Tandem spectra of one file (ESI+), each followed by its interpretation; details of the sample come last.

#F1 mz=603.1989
[603.1987, 100][C24H35N4O12S+ precursor] [321.1020, 62] [441.1458, 62][C18H25N4O7S+] [204.0419, 48] [279.0929, 48]
[124.0866, 32][C6H10N3+] [270.0995, 25] [198.0215, 21][C8H8NO3S+] [156.0080, 21] [365.1035, 20]
Annotation: [M+H]+ of C24H34N4O12S; a weak lead is Cc1cc(C)nc(NS(=O)(=O)c2ccc(NC3OC(CO)C(OC4OC(CO)C(O)C(O)C4O)C(O)C3O)cc2)n1 or something close to it. Likely class: Benzene and substituted derivatives. tR 0.9 min.
Possible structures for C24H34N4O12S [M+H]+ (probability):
Cc1cc(C)nc(NS(=O)(=O)c2ccc(NC3OC(CO)C(OC4OC(CO)C(O)C(O)C4O)C(O)C3O)cc2)n1 (0.58)
other (0.42)

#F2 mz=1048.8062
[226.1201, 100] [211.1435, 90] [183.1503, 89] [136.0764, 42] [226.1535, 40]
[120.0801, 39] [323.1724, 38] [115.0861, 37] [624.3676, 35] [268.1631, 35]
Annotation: Small ions: 136.0764 C8H10NO+, 115.0861 C5H11N2O+. Possible markers: 136.0764 (tyrosine immonium). tR 5.1 min.

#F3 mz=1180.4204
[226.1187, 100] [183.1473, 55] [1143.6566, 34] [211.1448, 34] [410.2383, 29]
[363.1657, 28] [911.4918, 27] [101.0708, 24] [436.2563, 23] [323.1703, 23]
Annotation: Small ions: 101.0708 C4H9N2O+. tR 5.3 min.

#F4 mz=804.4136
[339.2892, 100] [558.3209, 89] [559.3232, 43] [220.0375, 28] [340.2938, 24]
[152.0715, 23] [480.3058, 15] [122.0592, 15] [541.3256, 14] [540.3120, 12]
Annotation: Small ions: 152.0715 C8H10NO2+. tR 6.3 min.

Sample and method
Species: Homo sapiens
Mass spectrometer: maXis
Sample metadata: method: positive ESI, C18 RP-UPLC, maXis Impact, 10 uL injection; clinical group: healthy; extract: methanol-water (4:1); material: breast milk
MassIVE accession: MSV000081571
